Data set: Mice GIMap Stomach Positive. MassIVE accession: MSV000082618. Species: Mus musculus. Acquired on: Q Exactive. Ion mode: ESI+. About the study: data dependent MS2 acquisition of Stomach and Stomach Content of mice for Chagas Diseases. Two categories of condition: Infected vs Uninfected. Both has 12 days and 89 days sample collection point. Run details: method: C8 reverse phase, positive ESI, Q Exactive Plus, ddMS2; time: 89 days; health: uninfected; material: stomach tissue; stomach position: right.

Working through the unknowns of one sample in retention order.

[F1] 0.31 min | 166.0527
m=56.050 i=34 "C3H6N+"
m=74.023 i=100 "C2H4NO2+ (C3H8OS lost)"
m=75.026 i=21
m=102.055 i=19 "C4H8NO2+ (piece *CCC(N)C(=O)O)"
m=103.054 i=6
m=108.044 i=11
m=120.080 i=71
m=121.064 i=6
m=124.047 i=4
m=138.055 i=5
m=149.026 i=14 "C5H9O3S+ (NH3 lost)"
m=166.051 i=14 "C5H12NO3S+ precursor"
[M+H]+ of C5H11NO3S, probably Methionine sulfoxide, C[S+]([O-])CCC(N)C(=O)O. Class: Carboxylic acids and derivatives.
Possible structures for C5H11NO3S [M+H]+ (probability): 86% Methionine sulfoxide, C[S+]([O-])CCC(N)C(=O)O; 14% other

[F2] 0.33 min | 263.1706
m=67.054 i=4 "C5H7+"
m=81.070 i=4 "C6H9+"
m=84.044 i=11 "C4H6NO+"
m=87.044 i=4
m=88.021 i=27
m=95.085 i=4 "C7H11+"
m=102.055 i=4 "C4H8NO2+"
m=104.107 i=25 "C5H14NO+"
m=118.086 i=100 "C5H12NO2+"
m=130.050 i=8 "C5H8NO3+"
m=146.092 i=26 "C5H12N3O2+"
m=148.060 i=11 "C5H10NO4+"
m=245.226 i=4
Tentative composition C10H23N4O4+. This ion alone may not settle the call.

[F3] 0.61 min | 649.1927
m=69.033 i=2 "C4H5O+"
m=77.912 i=2
m=85.028 i=13 "C4H5O2+"
m=97.028 i=2 "C5H5O2+"
m=127.038 i=3 "C6H7O3+"
m=141.051 i=3 "C5H10NaO3+"
m=145.049 i=3 "C6H9O4+"
m=182.077 i=2
m=201.037 i=4 "C6H10NaO6+"
m=203.052 i=2 "C6H12NaO6+"
m=319.099 i=3 "C11H20NaO9+"
m=329.084 i=4 "C12H18NaO9+"
m=347.093 i=22 "C12H20NaO10+"
m=363.089 i=8 "C12H20NaO11+"
m=365.105 i=19 "C12H22NaO11+"
m=407.115 i=3 "C14H24NaO12+"
m=421.131 i=8
m=423.498 i=2
m=437.127 i=2 "C17H25O13+"
m=455.947 i=2
m=487.141 i=7 "C19H28NaO13+"
m=493.149 i=4
m=509.145 i=10 "C18H30NaO15+"
m=649.193 i=100 "C25H38NaO18+ precursor"
Tentatively COc1cc(OC2OC(COC3OC(COC4OC(CO)C(O)C(O)C4O)C(O)C(O)C3O)C(O)C(O)C2O)ccc1O or a related isomer (C25H38O18, [M+Na]+).

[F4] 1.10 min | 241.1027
m=55.054 i=15 "C4H7+"
m=57.070 i=13 "C4H9+"
m=67.054 i=15 "C5H7+"
m=69.070 i=14 "C5H9+"
m=70.065 i=4
m=79.054 i=10 "C6H7+"
m=81.070 i=18 "C6H9+"
m=83.049 i=8 "C5H7O+"
m=83.085 i=10 "C6H11+"
m=84.044 i=12
m=84.080 i=4
m=93.070 i=12 "C7H9+"
m=95.085 i=18 "C7H11+"
m=97.065 i=8 "C6H9O+"
m=97.101 i=7 "C7H13+"
m=107.085 i=6 "C8H11+"
m=109.101 i=9 "C8H13+"
m=121.101 i=10 "C9H13+"
m=123.117 i=4
m=135.117 i=6
m=144.080 i=100
m=161.106 i=12
m=178.086 i=4
m=184.969 i=9
m=194.944 i=4
m=205.194 i=4
m=223.169 i=9
m=241.103 i=62 "C10H18NaO5+ precursor"
Tentative composition C10H18NaO5+. This scan alone may not settle the call.

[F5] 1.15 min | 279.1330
m=57.070 i=10 "C4H9+"
m=67.054 i=21 "C5H7+"
m=69.070 i=5 "C5H9+"
m=70.065 i=32 "C4H8N+"
m=71.085 i=6 "C5H11+"
m=79.054 i=6 "C6H7+"
m=81.070 i=23 "C6H9+"
m=91.054 i=20 "C7H7+"
m=93.070 i=6 "C7H9+"
m=95.085 i=18 "C7H11+"
m=107.085 i=5 "C8H11+"
m=109.101 i=10 "C8H13+"
m=116.070 i=72 "C5H10NO2+"
m=119.049 i=13 "C8H7O+"
m=121.028 i=4 "C7H5O2+"
m=121.101 i=4 "C9H13+"
m=123.117 i=7 "C9H15+"
m=136.075 i=76 "C8H10NO+"
m=147.044 i=4 "C9H7O2+"
m=149.023 i=100 "C8H5O3+"
m=167.033 i=6 "C8H7O4+"
m=173.051 i=4
m=189.011 i=6
m=201.046 i=9
m=206.977 i=6
m=219.056 i=41
m=262.107 i=5 "C14H16NO4+ (NH3 lost)"
m=279.133 i=22 "C14H19N2O4+ precursor"
Tentatively tyrosyl-proline, NC(Cc1ccc(O)cc1)C(=O)N1CCCC1C(=O)O or a related isomer (C14H18N2O4, [M+H]+). Class: Carboxylic acids and derivatives.
Possible structures for C14H18N2O4 [M+H]+ (probability): 66% tyrosyl-proline, NC(Cc1ccc(O)cc1)C(=O)N1CCCC1C(=O)O; 34% other

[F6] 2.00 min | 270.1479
m=56.049 i=4 "C3H6N+"
m=57.070 i=4
m=69.070 i=5 "C5H9+"
m=70.065 i=100 "C4H8N+"
m=72.081 i=5 "C4H10N+"
m=84.044 i=20 "C4H6NO+"
m=84.081 i=40 "C5H10N+"
m=86.096 i=21 "C5H12N+"
m=95.085 i=4 "C7H11+"
m=110.071 i=48
m=129.102 i=40
m=156.076 i=31
m=163.115 i=5
m=222.123 i=5
m=240.132 i=9
m=252.203 i=4
Tentative composition C17H20NO2+. The call may need more than this one scan.

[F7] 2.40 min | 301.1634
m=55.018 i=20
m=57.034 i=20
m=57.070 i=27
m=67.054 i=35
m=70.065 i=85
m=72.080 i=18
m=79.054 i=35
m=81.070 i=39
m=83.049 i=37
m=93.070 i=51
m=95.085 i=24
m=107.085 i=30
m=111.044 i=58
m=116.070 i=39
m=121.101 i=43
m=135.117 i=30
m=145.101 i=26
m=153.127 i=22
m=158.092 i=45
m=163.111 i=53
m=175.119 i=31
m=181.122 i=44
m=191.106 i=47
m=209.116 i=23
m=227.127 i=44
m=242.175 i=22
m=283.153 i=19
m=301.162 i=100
Losses from the precursor: H2O to 283.153, C6H12O6 to 121.101. Small ions: 163.111 C11H15O+, 158.092 C6H12N3O2+, 153.127 C10H17O+, 145.101 C11H13+, 135.117 C10H15+, 121.101 C9H13+, 116.070 C5H10NO2+, 111.044 C6H7O2+, 107.085 C8H11+, 95.085 C7H11+, 93.070 C7H9+, 83.049 C5H7O+, 81.070 C6H9+, 79.054 C6H7+, 72.080 C4H10N+, 70.065 C4H8N+, 67.054 C5H7+, 57.070 C4H9+, 57.034 C3H5O+, 55.018 C3H3O+. Commonly read as 70.065 (proline immonium), though other structures fit. Formula: undetermined. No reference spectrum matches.

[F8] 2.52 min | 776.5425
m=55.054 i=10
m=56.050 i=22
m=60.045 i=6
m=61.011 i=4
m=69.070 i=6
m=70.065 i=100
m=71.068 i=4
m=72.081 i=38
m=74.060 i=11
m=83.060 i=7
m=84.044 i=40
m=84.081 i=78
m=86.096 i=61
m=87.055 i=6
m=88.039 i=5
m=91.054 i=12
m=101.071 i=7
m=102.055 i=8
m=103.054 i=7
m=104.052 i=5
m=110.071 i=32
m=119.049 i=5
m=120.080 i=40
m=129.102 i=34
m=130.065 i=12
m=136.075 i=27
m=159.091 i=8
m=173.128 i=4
Small ions: 159.091 C10H11N2+, 136.075 C8H10NO+, 130.065 C9H8N+, 129.102 C6H13N2O+, 120.080 C8H10N+, 110.071 C5H8N3+, 103.054 C8H7+, 102.055 C4H8NO2+, 101.071 C4H9N2O+, 91.054 C7H7+, 88.039 C3H6NO2+, 87.055 C3H7N2O+, 86.096 C5H12N+, 84.081 C5H10N+, 84.044 C4H6NO+, 83.060 C4H7N2+, 74.060 C3H8NO+, 72.081 C4H10N+, 70.065 C4H8N+, 69.070 C5H9+, 60.045 C2H6NO+, 56.050 C3H6N+, 55.054 C4H7+. Commonly read as 136.075 (tyrosine immonium), 120.080 (phenylalanine immonium), 110.071 (histidine immonium), though other structures fit. Formula: undetermined. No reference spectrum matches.

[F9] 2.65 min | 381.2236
m=55.054 i=6 "C4H7+"
m=67.054 i=8 "C5H7+"
m=69.070 i=8 "C5H9+"
m=72.081 i=17
m=79.054 i=8 "C6H7+"
m=81.070 i=20 "C6H9+"
m=83.085 i=5 "C6H11+"
m=91.054 i=5 "C7H7+"
m=93.070 i=6 "C7H9+"
m=95.085 i=6 "C7H11+"
m=105.069 i=5 "C8H9+"
m=107.049 i=3 "C7H7O+"
m=107.085 i=5 "C8H11+"
m=109.065 i=12 "C7H9O+"
m=109.101 i=3 "C8H13+"
m=119.085 i=4 "C9H11+"
m=121.064 i=4 "C8H9O+"
m=131.085 i=4 "C10H11+"
m=135.080 i=5 "C9H11O+"
m=147.044 i=5 "C9H7O2+"
m=151.075 i=4 "C9H11O2+"
m=163.075 i=5 "C10H11O2+"
m=289.179 i=9 "C18H25O3+ (CH9NaO3 lost)"
m=292.226 i=4
m=346.273 i=7
m=363.215 i=5
m=363.299 i=29
m=381.223 i=100 "C19H34NaO6+ precursor"
Ion formula C19H34NaO6+; adduct and structure open. This ion alone may not settle the call.

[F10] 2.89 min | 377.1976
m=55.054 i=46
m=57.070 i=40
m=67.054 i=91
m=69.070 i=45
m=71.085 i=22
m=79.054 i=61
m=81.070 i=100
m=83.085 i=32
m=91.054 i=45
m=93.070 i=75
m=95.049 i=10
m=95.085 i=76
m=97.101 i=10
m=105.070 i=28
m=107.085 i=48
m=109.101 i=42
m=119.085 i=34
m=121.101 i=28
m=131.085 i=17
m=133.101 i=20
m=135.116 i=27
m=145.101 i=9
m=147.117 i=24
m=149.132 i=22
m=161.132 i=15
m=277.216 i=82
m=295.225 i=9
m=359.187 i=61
Losses from the precursor: H2O to 359.187. Candidate ion formulas, none certain: C20H30N2O3P+ (100% of fragment height); C21H30ClN2O2+ (100% of fragment height). Top candidate: [M+H]+ of C20H29N2O3P. Assuming C20H30N2O3P+: peaks explained: 161.132 C12H17+, 149.132 C11H17+, 147.117 C11H15+, 145.101 C11H13+, 135.116 C10H15+, 133.101 C10H13+, 131.085 C10H11+, 121.101 C9H13+, 119.085 C9H11+, 109.101 C8H13+, 107.085 C8H11+, 105.070 C8H9+, 97.101 C7H13+, 95.085 C7H11+, 93.070 C7H9+, 91.054 C7H7+, 83.085 C6H11+, 81.070 C6H9+, 79.054 C6H7+, 71.085 C5H11+, 69.070 C5H9+, 67.054 C5H7+, 57.070 C4H9+, 55.054 C4H7+. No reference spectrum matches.

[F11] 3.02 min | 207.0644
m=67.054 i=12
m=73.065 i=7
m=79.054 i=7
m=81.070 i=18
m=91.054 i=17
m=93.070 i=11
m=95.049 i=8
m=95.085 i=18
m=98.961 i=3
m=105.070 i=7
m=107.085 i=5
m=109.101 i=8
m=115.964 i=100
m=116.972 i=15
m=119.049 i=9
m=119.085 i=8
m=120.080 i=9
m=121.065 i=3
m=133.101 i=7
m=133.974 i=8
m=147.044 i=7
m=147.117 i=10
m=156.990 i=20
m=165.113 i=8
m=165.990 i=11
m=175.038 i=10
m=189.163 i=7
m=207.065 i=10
Tentative composition C11H11O4+. Some main peaks are unassigned, so the spectrum may be mixed.

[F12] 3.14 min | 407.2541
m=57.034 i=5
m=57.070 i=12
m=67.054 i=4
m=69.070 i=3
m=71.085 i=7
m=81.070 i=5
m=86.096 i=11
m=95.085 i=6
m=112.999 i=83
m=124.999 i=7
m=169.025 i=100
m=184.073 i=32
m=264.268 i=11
Small ions: 95.085 C7H11+, 86.096 C5H12N+, 81.070 C6H9+, 71.085 C5H11+, 57.070 C4H9+. Formula: undetermined. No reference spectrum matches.

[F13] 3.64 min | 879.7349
m=67.054 i=91 "C5H7+"
m=69.070 i=35 "C5H9+"
m=79.054 i=43 "C6H7+"
m=81.070 i=100 "C6H9+"
m=83.085 i=23 "C6H11+"
m=91.054 i=26 "C7H7+"
m=93.070 i=48 "C7H9+"
m=95.085 i=80 "C7H11+"
m=97.101 i=11 "C7H13+"
m=105.070 i=24 "C8H9+"
m=107.085 i=31 "C8H11+"
m=109.101 i=31 "C8H13+"
m=117.069 i=8 "C9H9+"
m=119.085 i=21 "C9H11+"
m=121.101 i=25 "C9H13+"
m=123.117 i=10 "C9H15+"
m=131.085 i=13 "C10H11+"
m=133.101 i=15 "C10H13+"
m=135.117 i=14 "C10H15+"
m=145.101 i=15 "C11H13+"
m=147.117 i=9 "C11H15+"
m=149.132 i=11 "C11H17+"
m=161.132 i=9 "C12H17+"
m=184.073 i=11 "C9H12O4+•"
m=597.486 i=21 "C39H65O4+"
m=599.502 i=39 "C39H67O4+"
m=601.510 i=8
m=879.737 i=64 "C55H100NaO6+ precursor"
C55H100NaO6+; most likely C55H100O6 as [M+Na]+. No structure assigned. Class: Glycerolipids. This scan alone may not settle the call.

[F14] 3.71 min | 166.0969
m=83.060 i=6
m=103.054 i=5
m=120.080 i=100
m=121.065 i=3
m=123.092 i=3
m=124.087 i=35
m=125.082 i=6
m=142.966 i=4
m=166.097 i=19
C8H12N3O+; most likely C8H11N3O as [M+H]+. No structure assigned.

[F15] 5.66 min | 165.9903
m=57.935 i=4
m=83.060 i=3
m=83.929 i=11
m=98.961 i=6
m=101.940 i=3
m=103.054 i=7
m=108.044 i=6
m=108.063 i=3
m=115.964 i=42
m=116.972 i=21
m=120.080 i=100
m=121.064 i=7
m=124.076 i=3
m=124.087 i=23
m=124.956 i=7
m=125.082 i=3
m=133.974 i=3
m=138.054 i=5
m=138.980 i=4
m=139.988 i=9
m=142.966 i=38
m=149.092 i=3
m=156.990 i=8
Formula: undetermined. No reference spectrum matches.
